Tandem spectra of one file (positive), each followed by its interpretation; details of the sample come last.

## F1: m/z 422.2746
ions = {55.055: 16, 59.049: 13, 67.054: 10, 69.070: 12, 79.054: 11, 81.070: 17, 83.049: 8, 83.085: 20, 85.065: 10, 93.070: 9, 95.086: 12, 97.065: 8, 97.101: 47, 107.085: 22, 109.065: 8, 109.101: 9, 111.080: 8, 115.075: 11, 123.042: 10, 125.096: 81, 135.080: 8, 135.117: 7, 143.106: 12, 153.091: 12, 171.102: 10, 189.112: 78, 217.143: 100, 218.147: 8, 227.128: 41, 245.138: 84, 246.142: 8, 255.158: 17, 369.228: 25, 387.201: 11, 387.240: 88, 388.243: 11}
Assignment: Ion formula probably C20H40NO8+. Elutes at 277 s.
Annotated peaks: 55.055 C4H7+ | 59.049 C3H7O+ | 67.054 C5H7+ | 69.070 C5H9+ | 79.054 C6H7+ | 81.070 C6H9+ | 83.049 C5H7O+ | 83.085 C6H11+ | 85.065 C5H9O+ | 93.070 C7H9+ | 95.086 C7H11+ | 97.065 C6H9O+ | 97.101 C7H13+ | 107.085 C8H11+ | 109.065 C7H9O+ | 109.101 C8H13+ | 111.080 C7H11O+ | 115.075 C6H11O2+ | 125.096 C8H13O+ | 135.080 C9H11O+ | 135.117 C10H15+ | 143.106 C8H15O2+ | 153.091 C9H13O2+ | 171.102 C9H15O3+ | 189.112 C9H17O4+ | 217.143 C11H21O4+ | 227.128 C12H19O4+ | 245.138 C12H21O5+ | 369.228 C20H33O6+ (2 H2O + NH3 lost)

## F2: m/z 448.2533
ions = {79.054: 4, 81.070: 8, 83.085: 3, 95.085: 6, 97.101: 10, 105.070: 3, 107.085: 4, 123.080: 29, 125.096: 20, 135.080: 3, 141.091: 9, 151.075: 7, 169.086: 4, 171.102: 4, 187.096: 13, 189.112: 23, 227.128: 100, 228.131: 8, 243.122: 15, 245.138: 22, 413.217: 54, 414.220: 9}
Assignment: Ion formula probably C21H38NO9+. Elutes at 275 s.
Annotated peaks: 81.070 C6H9+ | 95.085 C7H11+ | 97.101 C7H13+ | 107.085 C8H11+ | 123.080 C8H11O+ | 125.096 C8H13O+ | 141.091 C8H13O2+ | 151.075 C9H11O2+ | 169.086 C9H13O3+ | 187.096 C9H15O4+ | 189.112 C9H17O4+ | 227.128 C12H19O4+ | 243.122 C12H19O5+ | 245.138 C12H21O5+ | 413.217 C21H33O8+ (H2O + NH3 lost)

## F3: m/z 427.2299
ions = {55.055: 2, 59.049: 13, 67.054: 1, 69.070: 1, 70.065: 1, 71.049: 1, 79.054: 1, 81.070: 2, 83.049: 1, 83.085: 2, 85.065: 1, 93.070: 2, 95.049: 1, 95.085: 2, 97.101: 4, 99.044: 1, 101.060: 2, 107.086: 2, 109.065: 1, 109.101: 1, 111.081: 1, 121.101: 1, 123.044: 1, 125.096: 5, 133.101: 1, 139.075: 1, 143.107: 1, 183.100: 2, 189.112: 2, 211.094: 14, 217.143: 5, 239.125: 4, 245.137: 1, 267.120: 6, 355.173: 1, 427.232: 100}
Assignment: Ion formula probably C20H36NaO8+. Elutes at 277 s.
Annotated peaks: 55.055 C4H7+ | 59.049 C3H7O+ | 67.054 C5H7+ | 69.070 C5H9+ | 71.049 C4H7O+ | 79.054 C6H7+ | 81.070 C6H9+ | 83.049 C5H7O+ | 83.085 C6H11+ | 85.065 C5H9O+ | 93.070 C7H9+ | 95.049 C6H7O+ | 95.085 C7H11+ | 97.101 C7H13+ | 99.044 C5H7O2+ | 101.060 C5H9O2+ | 107.086 C8H11+ | 109.065 C7H9O+ | 109.101 C8H13+ | 111.081 C7H11O+ | 121.101 C9H13+ | 123.044 C7H7O2+ | 125.096 C8H13O+ | 133.101 C10H13+ | 139.075 C8H11O2+ | 143.107 C8H15O2+ | 183.100 C8H16NaO3+ | 189.112 C9H17O4+ | 211.094 C9H16NaO4+ | 217.143 C11H21O4+ | 239.125 C11H20NaO4+ | 267.120 C12H20NaO5+ | 355.173 C16H28NaO7+ (C4H8O lost) | 427.232 precursor

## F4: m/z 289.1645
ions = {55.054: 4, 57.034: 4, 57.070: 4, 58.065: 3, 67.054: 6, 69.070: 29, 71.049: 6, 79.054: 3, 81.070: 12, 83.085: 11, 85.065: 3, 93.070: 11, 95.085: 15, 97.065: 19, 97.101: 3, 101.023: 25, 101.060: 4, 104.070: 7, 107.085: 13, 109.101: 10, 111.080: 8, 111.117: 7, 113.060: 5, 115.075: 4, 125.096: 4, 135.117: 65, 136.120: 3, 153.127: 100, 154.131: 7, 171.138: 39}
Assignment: Ion C14H25O6+, likely [M+H]+ of C14H24O6; structure open. Estimated probability 0.86. Elutes at 280 s.
Annotated peaks: 57.034 C3H5O+ | 57.070 C4H9+ | 67.054 C5H7+ | 69.070 C5H9+ | 71.049 C4H7O+ | 81.070 C6H9+ | 83.085 C6H11+ | 93.070 C7H9+ | 95.085 C7H11+ | 97.065 C6H9O+ | 101.023 C4H5O3+ | 101.060 C5H9O2+ | 107.085 C8H11+ | 109.101 C8H13+ | 111.080 C7H11O+ | 111.117 C8H15+ | 113.060 C6H9O2+ | 115.075 C6H11O2+ | 125.096 C8H13O+ | 135.117 C10H15+ | 153.127 C10H17O+ | 171.138 C10H19O2+

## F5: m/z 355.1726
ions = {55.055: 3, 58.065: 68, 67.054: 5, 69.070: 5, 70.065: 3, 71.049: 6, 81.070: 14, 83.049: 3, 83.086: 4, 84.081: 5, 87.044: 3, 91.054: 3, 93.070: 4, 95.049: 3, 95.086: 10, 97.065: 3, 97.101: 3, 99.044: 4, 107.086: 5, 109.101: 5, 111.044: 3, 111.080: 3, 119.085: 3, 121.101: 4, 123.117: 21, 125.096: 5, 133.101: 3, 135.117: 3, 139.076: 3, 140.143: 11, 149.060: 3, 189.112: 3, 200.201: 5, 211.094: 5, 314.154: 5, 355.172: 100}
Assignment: Ion formula probably C16H28NaO7+. Elutes at 284 s.

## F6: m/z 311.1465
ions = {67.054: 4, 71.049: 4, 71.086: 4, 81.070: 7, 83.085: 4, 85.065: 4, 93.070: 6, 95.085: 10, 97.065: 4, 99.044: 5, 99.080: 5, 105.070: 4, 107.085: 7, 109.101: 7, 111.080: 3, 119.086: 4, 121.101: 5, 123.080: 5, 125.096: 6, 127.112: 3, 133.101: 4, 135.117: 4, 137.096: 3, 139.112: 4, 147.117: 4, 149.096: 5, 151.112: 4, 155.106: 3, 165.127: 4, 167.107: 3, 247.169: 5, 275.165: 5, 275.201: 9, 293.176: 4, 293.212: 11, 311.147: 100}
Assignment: Ion formula probably C14H24NaO6+. Estimated probability 0.50. Elutes at 282 s.
Annotated peaks: 67.054 C5H7+ | 71.049 C4H7O+ | 71.086 C5H11+ | 81.070 C6H9+ | 83.085 C6H11+ | 85.065 C5H9O+ | 93.070 C7H9+ | 95.085 C7H11+ | 97.065 C6H9O+ | 99.044 C5H7O2+ | 99.080 C6H11O+ | 105.070 C8H9+ | 107.085 C8H11+ | 109.101 C8H13+ | 111.080 C7H11O+ | 119.086 C9H11+ | 121.101 C9H13+ | 123.080 C8H11O+ | 125.096 C8H13O+ | 127.112 C8H15O+ | 133.101 C10H13+ | 135.117 C10H15+ | 137.096 C9H13O+ | 139.112 C9H15O+ | 147.117 C11H15+ | 149.096 C10H13O+ | 151.112 C10H15O+ | 155.106 C9H15O2+ | 165.127 C11H17O+ | 167.107 C10H15O2+ | 311.147 precursor

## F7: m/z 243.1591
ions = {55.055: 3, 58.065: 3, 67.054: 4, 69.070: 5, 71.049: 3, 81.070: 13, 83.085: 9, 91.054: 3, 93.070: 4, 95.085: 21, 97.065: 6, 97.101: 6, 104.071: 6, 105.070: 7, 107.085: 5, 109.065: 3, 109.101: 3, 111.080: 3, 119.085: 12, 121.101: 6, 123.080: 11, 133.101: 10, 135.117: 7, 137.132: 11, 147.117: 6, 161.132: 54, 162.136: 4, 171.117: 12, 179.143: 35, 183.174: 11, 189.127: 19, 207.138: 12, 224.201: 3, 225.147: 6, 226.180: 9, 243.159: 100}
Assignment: Tentatively the lipid FA 13:2;O2 (C13H22O4, [M+H]+). Estimated probability 0.50. Elutes at 281 s.
Annotated peaks: 55.055 C4H7+ | 67.054 C5H7+ | 69.070 C5H9+ | 71.049 C4H7O+ | 81.070 C6H9+ | 83.085 C6H11+ | 91.054 C7H7+ | 93.070 C7H9+ | 95.085 C7H11+ | 97.065 C6H9O+ | 97.101 C7H13+ | 105.070 C8H9+ | 107.085 C8H11+ | 109.065 C7H9O+ | 109.101 C8H13+ | 111.080 C7H11O+ | 119.085 C9H11+ | 121.101 C9H13+ | 123.080 C8H11O+ | 133.101 C10H13+ | 135.117 C10H15+ | 137.132 C10H17+ | 147.117 C11H15+ (C2H8O4 lost) | 161.132 C12H17+ (CH6O4 lost) | 171.117 C13H15+ (H8O4 lost) | 179.143 C12H19O+ (CH2O2 + H2O lost) | 189.127 C13H17O+ (3 H2O lost) | 207.138 C13H19O2+ (2 H2O lost) | 225.147 C13H21O3+ (H2O lost) | 243.159 precursor

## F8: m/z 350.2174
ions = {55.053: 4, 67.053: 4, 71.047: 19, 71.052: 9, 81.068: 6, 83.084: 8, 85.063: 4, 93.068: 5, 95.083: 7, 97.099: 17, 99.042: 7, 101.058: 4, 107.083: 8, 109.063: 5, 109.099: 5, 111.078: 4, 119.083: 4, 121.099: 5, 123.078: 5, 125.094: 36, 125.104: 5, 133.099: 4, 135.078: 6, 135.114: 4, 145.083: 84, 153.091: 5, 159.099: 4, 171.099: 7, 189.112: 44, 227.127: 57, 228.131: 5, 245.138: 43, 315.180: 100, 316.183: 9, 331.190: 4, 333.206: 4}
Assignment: Ion formula probably C16H32NO7+. This ion alone may not settle the call. Elutes at 282 s.

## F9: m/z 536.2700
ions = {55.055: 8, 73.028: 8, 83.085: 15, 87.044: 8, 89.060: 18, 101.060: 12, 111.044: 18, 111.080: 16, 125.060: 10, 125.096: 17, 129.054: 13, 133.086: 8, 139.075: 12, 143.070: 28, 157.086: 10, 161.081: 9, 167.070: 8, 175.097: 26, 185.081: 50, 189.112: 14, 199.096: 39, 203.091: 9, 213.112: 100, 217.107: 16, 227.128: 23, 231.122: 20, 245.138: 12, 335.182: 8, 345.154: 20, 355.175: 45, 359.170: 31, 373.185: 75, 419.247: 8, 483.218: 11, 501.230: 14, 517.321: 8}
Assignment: Ion formula probably C24H42NO12+. Elutes at 280 s.
Annotated peaks: 55.055 C4H7+ | 73.028 C3H5O2+ | 83.085 C6H11+ | 87.044 C4H7O2+ | 89.060 C4H9O2+ | 101.060 C5H9O2+ | 111.044 C6H7O2+ | 111.080 C7H11O+ | 125.060 C7H9O2+ | 125.096 C8H13O+ | 129.054 C6H9O3+ | 133.086 C6H13O3+ | 139.075 C8H11O2+ | 143.070 C7H11O3+ | 157.086 C8H13O3+ | 161.081 C7H13O4+ | 167.070 C9H11O3+ | 175.097 C8H15O4+ | 185.081 C9H13O4+ | 189.112 C9H17O4+ | 199.096 C10H15O4+ | 203.091 C9H15O5+ | 213.112 C11H17O4+ | 217.107 C10H17O5+ | 227.128 C12H19O4+ | 231.122 C11H19O5+ | 245.138 C12H21O5+ | 345.154 C16H25O8+ | 355.175 C18H27O7+ | 359.170 C17H27O8+ | 373.185 C18H29O8+

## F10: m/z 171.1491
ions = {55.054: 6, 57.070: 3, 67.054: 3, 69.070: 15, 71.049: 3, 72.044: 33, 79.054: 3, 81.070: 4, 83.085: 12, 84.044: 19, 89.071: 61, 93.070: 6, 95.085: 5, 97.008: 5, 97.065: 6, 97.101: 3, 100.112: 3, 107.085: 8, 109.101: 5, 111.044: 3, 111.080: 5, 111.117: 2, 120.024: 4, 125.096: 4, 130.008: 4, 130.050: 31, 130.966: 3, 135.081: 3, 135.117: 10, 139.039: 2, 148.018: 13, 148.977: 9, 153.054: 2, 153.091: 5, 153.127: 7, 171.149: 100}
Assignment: Ion C9H19N2O+, likely [M+H]+ of C9H18N2O; structure open. Estimated probability 0.90. Elutes at 283 s.
Annotated peaks: 55.054 C4H7+ | 57.070 C4H9+ | 67.054 C5H7+ | 69.070 C5H9+ | 71.049 C4H7O+ | 72.044 C3H6NO+ (C6H13N lost) | 79.054 C6H7+ (C3H12N2O lost) | 81.070 C6H9+ (C3H10N2O lost) | 83.085 C6H11+ (C3H8N2O lost) | 84.044 C4H6NO+ (C5H13N lost) | 89.071 C3H9N2O+ (C6H10 lost) | 93.070 C7H9+ (C2H10N2O lost) | 95.085 C7H11+ (C2H8N2O lost) | 97.065 C6H9O+ (C3H10N2 lost) | 97.101 C7H13+ (C2H6N2O lost) | 100.112 C6H14N+ (C3H5NO lost) | 107.085 C8H11+ (CH8N2O lost) | 109.101 C8H13+ (CH6N2O lost) | 111.080 C7H11O+ (C2H8N2 lost) | 125.096 C8H13O+ (CH6N2 lost) | 171.149 precursor
Possible structures for C9H18N2O [M+H]+ (probability): 3-Cyclohexyl-1,1-dimethylurea, CN(C)C(=O)NC1CCCCC1 0.14 | not listed 0.86

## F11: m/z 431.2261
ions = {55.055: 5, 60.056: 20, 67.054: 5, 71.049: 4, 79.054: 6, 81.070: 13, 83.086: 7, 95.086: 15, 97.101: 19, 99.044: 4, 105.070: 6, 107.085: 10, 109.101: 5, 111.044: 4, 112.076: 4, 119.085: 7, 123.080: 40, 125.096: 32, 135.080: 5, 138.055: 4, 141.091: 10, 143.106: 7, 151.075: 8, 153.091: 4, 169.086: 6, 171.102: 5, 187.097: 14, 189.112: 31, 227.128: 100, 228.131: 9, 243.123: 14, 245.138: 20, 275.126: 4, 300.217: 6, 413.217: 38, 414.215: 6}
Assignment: Ion formula probably C21H35O9+. Elutes at 275 s.
Annotated peaks: 55.055 C4H7+ | 67.054 C5H7+ | 79.054 C6H7+ | 81.070 C6H9+ | 83.086 C6H11+ | 95.086 C7H11+ | 97.101 C7H13+ | 99.044 C5H7O2+ | 105.070 C8H9+ | 107.085 C8H11+ | 109.101 C8H13+ | 111.044 C6H7O2+ | 119.085 C9H11+ | 123.080 C8H11O+ | 125.096 C8H13O+ | 135.080 C9H11O+ | 141.091 C8H13O2+ | 143.106 C8H15O2+ | 151.075 C9H11O2+ | 153.091 C9H13O2+ | 169.086 C9H13O3+ | 171.102 C9H15O3+ | 187.097 C9H15O4+ | 189.112 C9H17O4+ | 227.128 C12H19O4+ | 243.123 C12H19O5+ | 245.138 C12H21O5+ | 413.217 C21H33O8+ (H2O lost)

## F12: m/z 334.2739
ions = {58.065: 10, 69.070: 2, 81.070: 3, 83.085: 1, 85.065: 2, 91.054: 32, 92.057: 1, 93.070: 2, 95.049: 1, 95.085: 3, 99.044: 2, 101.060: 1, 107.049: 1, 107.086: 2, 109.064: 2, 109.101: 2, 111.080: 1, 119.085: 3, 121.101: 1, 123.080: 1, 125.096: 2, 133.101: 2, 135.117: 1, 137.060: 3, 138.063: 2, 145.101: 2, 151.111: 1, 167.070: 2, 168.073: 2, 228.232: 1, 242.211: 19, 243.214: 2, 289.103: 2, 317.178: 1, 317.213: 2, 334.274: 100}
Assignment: Ion C21H36NO2+, likely [M]+ of C21H36NO2; structure open. Estimated probability 0.89. Elutes at 279 s.
Annotated peaks: 58.065 C3H8N+ | 69.070 C5H9+ | 81.070 C6H9+ | 85.065 C5H9O+ | 91.054 C7H7+ | 93.070 C7H9+ | 95.085 C7H11+ | 99.044 C5H7O2+ | 101.060 C5H9O2+ | 107.049 C7H7O+ | 107.086 C8H11+ | 109.064 C7H9O+ | 109.101 C8H13+ | 119.085 C9H11+ | 121.101 C9H13+ | 125.096 C8H13O+ | 133.101 C10H13+ | 137.060 C8H9O2+ | 145.101 C11H13+ | 151.111 C10H15O+ | 242.211 C14H28NO2+ (C7H8 lost) | 334.274 precursor
Possible structures for C21H36NO2 [M]+ (probability): C[N+](C)(CCCCCCCCCCCC(=O)O)Cc1ccccc1 (in silico) 0.22 | not listed 0.78

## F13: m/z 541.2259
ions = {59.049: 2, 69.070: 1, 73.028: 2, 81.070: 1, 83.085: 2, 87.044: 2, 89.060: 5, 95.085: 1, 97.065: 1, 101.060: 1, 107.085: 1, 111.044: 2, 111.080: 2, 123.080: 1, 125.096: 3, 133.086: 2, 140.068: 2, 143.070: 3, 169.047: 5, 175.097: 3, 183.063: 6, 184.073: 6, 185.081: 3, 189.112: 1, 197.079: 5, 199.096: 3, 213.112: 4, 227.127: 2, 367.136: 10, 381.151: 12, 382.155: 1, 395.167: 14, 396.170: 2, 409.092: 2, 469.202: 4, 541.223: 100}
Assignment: Mass differences fit C6H10O4 to 395.167. Small ions: 143.070 C7H11O3+, 133.086 C6H13O3+, 125.096 C8H13O+, 123.080 C8H11O+, 111.080 C7H11O+, 111.044 C6H7O2+, 107.085 C8H11+, 101.060 C5H9O2+, 97.065 C6H9O+, 95.085 C7H11+, 89.060 C4H9O2+, 87.044 C4H7O2+, 83.085 C6H11+, 81.070 C6H9+, 73.028 C3H5O2+, 69.070 C5H9+, 59.049 C3H7O+. Commonly read as 133.086 (polyethylene glycol unit), 89.060 (polyethylene glycol unit), though other structures fit. Formula candidates: C24H38NaO12+ 0.24. Elutes at 279 s.

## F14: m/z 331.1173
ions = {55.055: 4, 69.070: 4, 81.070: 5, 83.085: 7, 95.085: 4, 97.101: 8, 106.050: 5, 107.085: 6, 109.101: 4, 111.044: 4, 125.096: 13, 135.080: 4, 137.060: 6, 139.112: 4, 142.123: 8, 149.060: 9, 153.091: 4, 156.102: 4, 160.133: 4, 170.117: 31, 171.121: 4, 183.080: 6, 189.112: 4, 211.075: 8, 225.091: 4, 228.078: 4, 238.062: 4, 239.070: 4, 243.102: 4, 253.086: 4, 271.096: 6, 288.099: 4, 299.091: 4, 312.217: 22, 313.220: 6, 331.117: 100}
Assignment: Ion C18H19O6+, likely [M+H]+ of C18H18O6; structure open. Estimated probability 0.76. Elutes at 284 s.
Annotated peaks: 55.055 C4H7+ | 69.070 C5H9+ | 81.070 C6H9+ | 83.085 C6H11+ | 95.085 C7H11+ | 97.101 C7H13+ | 107.085 C8H11+ | 109.101 C8H13+ | 111.044 C6H7O2+ | 125.096 C8H13O+ | 135.080 C9H11O+ | 137.060 C8H9O2+ | 149.060 C9H9O2+ | 153.091 C9H13O2+ | 183.080 C13H11O+ | 211.075 C14H11O2+ | 225.091 C15H13O2+ | 228.078 C14H12O3+• | 238.062 C15H10O3+• | 239.070 C15H11O3+ (C3H8O3 lost) | 243.102 C15H15O3+ (C3H4O3 lost) | 253.086 C16H13O3+ (C2H6O3 lost) | 271.096 C16H15O4+ (C2H4O2 lost) | 288.099 C16H16O5+• | 299.091 C17H15O5+ (CH4O lost) | 331.117 precursor
Possible structures for C18H18O6 [M+H]+ (probability): COc1cc(C(C=O)=Cc2cc(OC)c(O)c(OC)c2)ccc1O (in silico) 0.07 | COc1cc(CCc2cc(C=O)c(O)c(OC)c2)cc(C=O)c1O 0.04 | Dehydrodiveratraldehyde, COc1cc(C=O)cc(-c2cc(C=O)cc(OC)c2OC)c1OC 0.03 | not listed 0.86

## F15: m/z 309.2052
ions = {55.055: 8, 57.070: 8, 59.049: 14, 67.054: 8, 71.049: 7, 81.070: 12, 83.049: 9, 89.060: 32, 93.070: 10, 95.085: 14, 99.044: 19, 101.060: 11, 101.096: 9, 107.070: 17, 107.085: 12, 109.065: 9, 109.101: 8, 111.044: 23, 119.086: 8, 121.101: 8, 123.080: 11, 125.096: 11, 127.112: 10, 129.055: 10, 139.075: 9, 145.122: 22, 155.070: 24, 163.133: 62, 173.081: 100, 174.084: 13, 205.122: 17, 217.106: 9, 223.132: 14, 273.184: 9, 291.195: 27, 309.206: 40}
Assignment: Ion formula C18H29O4+; adduct and structure open. A better scan would help confirm this. Estimated probability 0.93. Elutes at 274 s.
Annotated peaks: 55.055 C4H7+ | 57.070 C4H9+ | 59.049 C3H7O+ | 67.054 C5H7+ | 71.049 C4H7O+ | 81.070 C6H9+ | 83.049 C5H7O+ | 93.070 C7H9+ | 95.085 C7H11+ | 99.044 C5H7O2+ | 101.060 C5H9O2+ | 101.096 C6H13O+ | 107.070 C4H11O3+ | 107.085 C8H11+ | 109.065 C7H9O+ | 109.101 C8H13+ | 111.044 C6H7O2+ | 119.086 C9H11+ | 121.101 C9H13+ | 123.080 C8H11O+ | 125.096 C8H13O+ | 127.112 C8H15O+ | 129.055 C6H9O3+ | 139.075 C8H11O2+ | 145.122 C8H17O2+ | 155.070 C8H11O3+ | 163.133 C8H19O3+ | 173.081 C8H13O4+ | 205.122 C13H17O2+ | 223.132 C13H19O3+ (C5H10O lost) | 273.184 C18H25O2+ (2 H2O lost) | 291.195 C18H27O3+ (H2O lost) | 309.206 precursor

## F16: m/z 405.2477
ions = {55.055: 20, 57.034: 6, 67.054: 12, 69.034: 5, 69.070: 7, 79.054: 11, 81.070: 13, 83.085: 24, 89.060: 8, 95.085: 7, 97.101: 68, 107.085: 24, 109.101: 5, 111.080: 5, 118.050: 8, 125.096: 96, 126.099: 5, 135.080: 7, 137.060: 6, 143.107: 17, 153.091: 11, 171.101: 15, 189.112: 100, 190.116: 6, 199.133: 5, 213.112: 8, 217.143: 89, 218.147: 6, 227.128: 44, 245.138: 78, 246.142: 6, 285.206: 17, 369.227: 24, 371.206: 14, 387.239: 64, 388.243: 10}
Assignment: Ion formula probably C20H37O8+. Elutes at 277 s.
Annotated peaks: 55.055 C4H7+ | 57.034 C3H5O+ | 67.054 C5H7+ | 69.034 C4H5O+ | 69.070 C5H9+ | 79.054 C6H7+ | 81.070 C6H9+ | 83.085 C6H11+ | 89.060 C4H9O2+ | 95.085 C7H11+ | 97.101 C7H13+ | 107.085 C8H11+ | 109.101 C8H13+ | 111.080 C7H11O+ | 125.096 C8H13O+ | 135.080 C9H11O+ | 137.060 C8H9O2+ | 143.107 C8H15O2+ | 153.091 C9H13O2+ | 171.101 C9H15O3+ | 189.112 C9H17O4+ | 199.133 C11H19O3+ | 213.112 C11H17O4+ | 217.143 C11H21O4+ | 227.128 C12H19O4+ | 245.138 C12H21O5+ | 285.206 C16H29O4+ | 369.227 C20H33O6+ (2 H2O lost) | 371.206 C19H31O7+ (CH6O lost) | 387.239 C20H35O7+ (H2O lost)

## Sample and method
Source given for the study: built environment
Acquired on: Q Exactive
Setting: research building
Extract: 50% ethanol
Surface location: stair_handrail
Material: metal surface swab
Method: C18 positive ESI Q Exactive Plus
Dataset: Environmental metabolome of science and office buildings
Tags: built environment
